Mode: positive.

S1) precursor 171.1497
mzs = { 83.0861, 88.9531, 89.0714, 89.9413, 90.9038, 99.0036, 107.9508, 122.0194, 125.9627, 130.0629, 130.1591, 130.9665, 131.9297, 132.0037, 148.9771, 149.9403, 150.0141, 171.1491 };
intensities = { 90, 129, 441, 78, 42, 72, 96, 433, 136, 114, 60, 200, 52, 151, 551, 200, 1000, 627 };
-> Best ion formula, uncertain: C9H19N2O+. The call may need more than this one scan. Much of the strong signal is not assigned to this ion. Elutes at 3.9 min.

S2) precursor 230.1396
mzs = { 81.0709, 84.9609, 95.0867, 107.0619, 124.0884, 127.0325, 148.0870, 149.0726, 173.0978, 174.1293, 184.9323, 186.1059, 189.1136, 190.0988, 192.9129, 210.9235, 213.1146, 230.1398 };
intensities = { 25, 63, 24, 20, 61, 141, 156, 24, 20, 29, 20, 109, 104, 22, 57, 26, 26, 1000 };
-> Best ion formula, uncertain: C12H16N5+. The call may need more than this one scan. Elutes at 3.9 min.

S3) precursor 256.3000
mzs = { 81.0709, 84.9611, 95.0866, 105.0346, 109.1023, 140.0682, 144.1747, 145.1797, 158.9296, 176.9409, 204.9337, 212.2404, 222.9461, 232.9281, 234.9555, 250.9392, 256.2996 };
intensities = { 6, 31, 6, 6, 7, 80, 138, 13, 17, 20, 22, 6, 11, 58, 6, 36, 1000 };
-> Composition C17H38N+; not identified further. This scan alone may not settle the call. Elutes at 3.9 min.

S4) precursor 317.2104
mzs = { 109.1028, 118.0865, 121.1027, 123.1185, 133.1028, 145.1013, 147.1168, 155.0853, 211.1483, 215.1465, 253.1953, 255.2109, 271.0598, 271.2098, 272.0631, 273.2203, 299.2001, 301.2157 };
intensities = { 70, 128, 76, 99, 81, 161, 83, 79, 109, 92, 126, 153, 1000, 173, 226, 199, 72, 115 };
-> Composition C20H29O3+; not identified further. Much of the strong signal is not assigned to this ion. Elutes at 3.9 min.

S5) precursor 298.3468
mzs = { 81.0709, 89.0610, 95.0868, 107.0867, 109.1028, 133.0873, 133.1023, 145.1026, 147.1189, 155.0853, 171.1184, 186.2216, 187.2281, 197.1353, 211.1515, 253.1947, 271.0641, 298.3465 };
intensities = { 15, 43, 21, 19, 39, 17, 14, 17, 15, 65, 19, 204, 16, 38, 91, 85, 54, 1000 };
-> Best ion formula, uncertain: C20H44N+. This scan alone may not settle the call. Elutes at 3.9 min.

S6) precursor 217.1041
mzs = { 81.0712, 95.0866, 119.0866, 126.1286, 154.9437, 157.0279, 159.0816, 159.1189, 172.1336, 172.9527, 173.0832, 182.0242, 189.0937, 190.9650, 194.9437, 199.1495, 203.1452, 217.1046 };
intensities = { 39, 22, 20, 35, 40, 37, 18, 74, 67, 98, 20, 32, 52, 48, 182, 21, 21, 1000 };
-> Low-mass fragments fit 119.0866 C9H11+. Formula: undetermined. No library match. Elutes at 3.9 min.

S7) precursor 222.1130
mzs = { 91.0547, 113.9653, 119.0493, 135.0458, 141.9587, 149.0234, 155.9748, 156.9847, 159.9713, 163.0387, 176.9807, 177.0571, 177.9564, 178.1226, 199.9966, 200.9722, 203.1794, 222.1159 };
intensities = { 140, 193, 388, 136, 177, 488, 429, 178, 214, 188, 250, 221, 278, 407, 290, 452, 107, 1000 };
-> Neutral losses: CO2 to 178.1226, C3H9N to 163.0387. Low-mass fragments fit 91.0547 C7H7+. Commonly read as 91.0547 (benzyl or tropylium), though other structures fit. Formula: undetermined. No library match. Elutes at 3.9 min.

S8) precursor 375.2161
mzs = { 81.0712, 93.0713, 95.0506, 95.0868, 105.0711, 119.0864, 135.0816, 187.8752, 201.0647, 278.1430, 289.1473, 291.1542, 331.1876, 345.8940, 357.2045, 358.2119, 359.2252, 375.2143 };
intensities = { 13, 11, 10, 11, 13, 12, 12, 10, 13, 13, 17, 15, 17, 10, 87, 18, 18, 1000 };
label = ["", "", "", "C7H11+", "C8H9+", "C9H11+", "C9H11O+", "", "", "", "", "", "C18H28NaO4+ loss of C2H4O", "", "C20H30NaO4+ loss of H2O", "C20H31NaO4+•", "", "C20H32NaO5+ precursor"]
-> C20H32NaO5+; most likely C20H32O5 as [M+Na]+. No structure assigned. This scan alone may not settle the call. Elutes at 3.9 min.
Candidates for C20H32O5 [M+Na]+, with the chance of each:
  0.13 Thromboxane A2, CCCCCC(O)C=CC1OC2CC(O2)C1CC=CCCCC(=O)O
  0.87 something else

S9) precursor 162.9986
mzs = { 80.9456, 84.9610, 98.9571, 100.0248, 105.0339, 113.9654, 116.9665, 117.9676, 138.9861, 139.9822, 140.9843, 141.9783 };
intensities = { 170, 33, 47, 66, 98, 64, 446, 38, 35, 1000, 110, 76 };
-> Likely inorganic or metal-containing ion. Elutes at 3.9 min.

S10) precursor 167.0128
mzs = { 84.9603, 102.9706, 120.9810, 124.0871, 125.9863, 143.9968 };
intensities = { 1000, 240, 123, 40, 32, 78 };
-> Likely inorganic or metal-containing ion. Elutes at 3.9 min.

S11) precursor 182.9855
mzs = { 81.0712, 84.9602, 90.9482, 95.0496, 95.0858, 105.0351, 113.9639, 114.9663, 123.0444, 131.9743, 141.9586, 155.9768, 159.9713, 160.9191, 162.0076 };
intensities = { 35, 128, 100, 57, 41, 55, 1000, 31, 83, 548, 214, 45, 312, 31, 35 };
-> Likely inorganic or metal-containing ion. Elutes at 3.9 min.

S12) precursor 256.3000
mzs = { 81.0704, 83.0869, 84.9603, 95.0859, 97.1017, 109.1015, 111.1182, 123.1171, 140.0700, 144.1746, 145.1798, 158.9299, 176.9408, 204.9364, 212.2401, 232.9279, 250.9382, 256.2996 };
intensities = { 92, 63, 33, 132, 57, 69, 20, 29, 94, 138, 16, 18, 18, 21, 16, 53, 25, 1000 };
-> Composition C17H38N+; not identified further. Elutes at 4.0 min.

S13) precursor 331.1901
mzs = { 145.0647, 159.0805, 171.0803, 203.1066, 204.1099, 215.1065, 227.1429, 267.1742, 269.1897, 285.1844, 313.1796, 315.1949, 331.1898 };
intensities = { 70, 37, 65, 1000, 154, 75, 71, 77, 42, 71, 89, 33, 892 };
label = ["C10H9O+", "", "C12H11O+", "C13H15O2+", "", "C14H15O2+", "C16H19O+", "C19H23O+ loss of CH2O2 + H2O", "C19H25O+ loss of CH2O3", "C19H25O2+ loss of CH2O2", "C20H25O3+ loss of H2O", "", "C20H27O4+ precursor"]
-> [M+H]+ of C20H26O4; best candidate, uncertain: 15-Hydroxy-7-oxodehydroabietic acid, CC(C)(O)c1ccc2c(c1)C(=O)CC1C(C)(C(=O)O)CCCC21C. Class: Prenol lipids. Elutes at 4.0 min.
Candidates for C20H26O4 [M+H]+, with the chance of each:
  0.61 15-Hydroxy-7-oxodehydroabietic acid, CC(C)(O)c1ccc2c(c1)C(=O)CC1C(C)(C(=O)O)CCCC21C
  0.39 something else

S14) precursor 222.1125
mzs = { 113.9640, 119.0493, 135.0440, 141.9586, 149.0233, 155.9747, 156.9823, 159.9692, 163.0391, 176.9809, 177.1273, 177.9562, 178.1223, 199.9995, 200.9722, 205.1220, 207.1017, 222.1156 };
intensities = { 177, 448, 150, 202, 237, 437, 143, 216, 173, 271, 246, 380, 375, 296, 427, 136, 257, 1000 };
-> Neutral losses: CO2 to 178.1223, C3H9N to 163.0391. Formula: undetermined. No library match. Elutes at 4.0 min.

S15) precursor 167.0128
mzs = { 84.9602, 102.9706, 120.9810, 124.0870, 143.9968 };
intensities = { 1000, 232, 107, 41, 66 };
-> Likely inorganic or metal-containing ion. Elutes at 4.0 min.

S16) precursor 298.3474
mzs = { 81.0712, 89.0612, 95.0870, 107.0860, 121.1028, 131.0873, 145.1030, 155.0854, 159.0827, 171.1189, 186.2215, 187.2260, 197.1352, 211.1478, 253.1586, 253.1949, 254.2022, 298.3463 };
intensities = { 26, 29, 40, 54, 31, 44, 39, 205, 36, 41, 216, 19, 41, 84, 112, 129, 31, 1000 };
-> Best ion formula, uncertain: C20H44N+. This scan alone may not settle the call. Elutes at 4.0 min.

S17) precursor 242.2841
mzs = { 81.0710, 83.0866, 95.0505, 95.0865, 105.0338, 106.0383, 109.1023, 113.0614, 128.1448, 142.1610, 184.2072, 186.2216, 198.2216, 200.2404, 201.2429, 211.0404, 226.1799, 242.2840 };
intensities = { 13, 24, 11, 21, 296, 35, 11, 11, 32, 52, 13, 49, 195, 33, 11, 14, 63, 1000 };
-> Composition C16H36N+; not identified further. Elutes at 4.0 min.

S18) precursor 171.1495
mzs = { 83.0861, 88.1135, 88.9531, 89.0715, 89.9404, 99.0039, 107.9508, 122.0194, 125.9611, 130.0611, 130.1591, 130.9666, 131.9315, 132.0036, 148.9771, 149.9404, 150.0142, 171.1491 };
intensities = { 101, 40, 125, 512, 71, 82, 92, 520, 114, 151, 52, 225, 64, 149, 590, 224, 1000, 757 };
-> Best ion formula, uncertain: C9H19N2O+. The call may need more than this one scan. Much of the strong signal is not assigned to this ion. Elutes at 4.0 min.

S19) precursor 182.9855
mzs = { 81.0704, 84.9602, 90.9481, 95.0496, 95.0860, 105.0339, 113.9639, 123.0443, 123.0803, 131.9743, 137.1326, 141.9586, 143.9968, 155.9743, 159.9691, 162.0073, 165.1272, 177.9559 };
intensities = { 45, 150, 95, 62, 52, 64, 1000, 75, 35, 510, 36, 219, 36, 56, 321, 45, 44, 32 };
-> Likely inorganic or metal-containing ion. Elutes at 4.0 min.

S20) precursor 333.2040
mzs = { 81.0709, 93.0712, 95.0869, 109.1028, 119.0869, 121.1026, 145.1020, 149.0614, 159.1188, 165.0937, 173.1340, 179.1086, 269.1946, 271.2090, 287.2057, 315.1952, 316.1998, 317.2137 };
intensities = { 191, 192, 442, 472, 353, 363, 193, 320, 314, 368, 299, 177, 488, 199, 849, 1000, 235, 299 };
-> Neutral losses: H2O to 315.1952. Low-mass fragments fit 93.0712 C7H9+, 81.0709 C6H9+. Formula: undetermined. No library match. Elutes at 4.1 min.

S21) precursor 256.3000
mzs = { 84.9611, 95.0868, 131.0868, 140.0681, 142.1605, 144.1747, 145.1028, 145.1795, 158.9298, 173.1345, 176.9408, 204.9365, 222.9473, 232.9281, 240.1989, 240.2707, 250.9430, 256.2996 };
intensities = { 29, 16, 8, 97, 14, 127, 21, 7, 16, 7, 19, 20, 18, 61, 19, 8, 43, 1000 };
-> Composition C17H38N+; not identified further. This scan alone may not settle the call. Elutes at 4.1 min.

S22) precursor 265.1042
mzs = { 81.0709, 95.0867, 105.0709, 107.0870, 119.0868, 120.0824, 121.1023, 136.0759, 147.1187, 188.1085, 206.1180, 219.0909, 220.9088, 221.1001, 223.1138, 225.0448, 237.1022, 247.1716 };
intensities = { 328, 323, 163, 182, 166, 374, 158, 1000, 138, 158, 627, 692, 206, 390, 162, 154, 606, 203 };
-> Low-mass fragments fit 121.1023 C9H13+, 119.0868 C9H11+, 105.0709 C8H9+, 95.0867 C7H11+, 81.0709 C6H9+. Formula: undetermined. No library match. Elutes at 4.1 min.

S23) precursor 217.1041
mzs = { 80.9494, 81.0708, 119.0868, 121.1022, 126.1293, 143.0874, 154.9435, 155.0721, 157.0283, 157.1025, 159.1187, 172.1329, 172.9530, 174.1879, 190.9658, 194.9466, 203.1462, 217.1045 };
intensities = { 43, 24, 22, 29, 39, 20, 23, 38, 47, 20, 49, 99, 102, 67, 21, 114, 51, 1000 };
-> Low-mass fragments fit 157.1025 C12H13+, 119.0868 C9H11+, 81.0708 C6H9+. Formula: undetermined. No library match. Elutes at 4.1 min.

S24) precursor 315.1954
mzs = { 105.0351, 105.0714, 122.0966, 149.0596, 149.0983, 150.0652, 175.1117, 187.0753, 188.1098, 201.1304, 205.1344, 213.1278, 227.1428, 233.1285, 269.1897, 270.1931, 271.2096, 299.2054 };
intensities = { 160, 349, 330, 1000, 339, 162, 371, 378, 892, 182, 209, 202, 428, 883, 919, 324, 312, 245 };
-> Neutral losses: CH2O2 to 269.1897. Low-mass fragments fit 122.0966 C8H12N+. Formula: undetermined. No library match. Elutes at 4.1 min.

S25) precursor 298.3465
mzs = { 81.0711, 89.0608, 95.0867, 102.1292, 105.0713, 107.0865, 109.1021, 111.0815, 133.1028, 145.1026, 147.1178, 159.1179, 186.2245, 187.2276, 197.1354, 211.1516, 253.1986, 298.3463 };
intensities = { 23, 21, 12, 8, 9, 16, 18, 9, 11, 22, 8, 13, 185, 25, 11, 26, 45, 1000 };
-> Composition C20H44N+; not identified further. This scan alone may not settle the call. Elutes at 4.1 min.

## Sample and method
Source given for the study: Homo sapiens
Instrument: Q Exactive
Study design: Soil collected beneath the left hip of two human corpses in a forensic decomposition study was sampled at multiple time points after placement. The design follows soil metabolite changes over days of decomposition, including before and after rupture.
Preparation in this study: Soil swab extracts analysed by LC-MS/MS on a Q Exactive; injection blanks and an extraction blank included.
Treatment: corpse decomposition
Material: soil beneath corpse left hip
Health: post rupture
Setting: pine forest
Time: 6 days since placement
Study: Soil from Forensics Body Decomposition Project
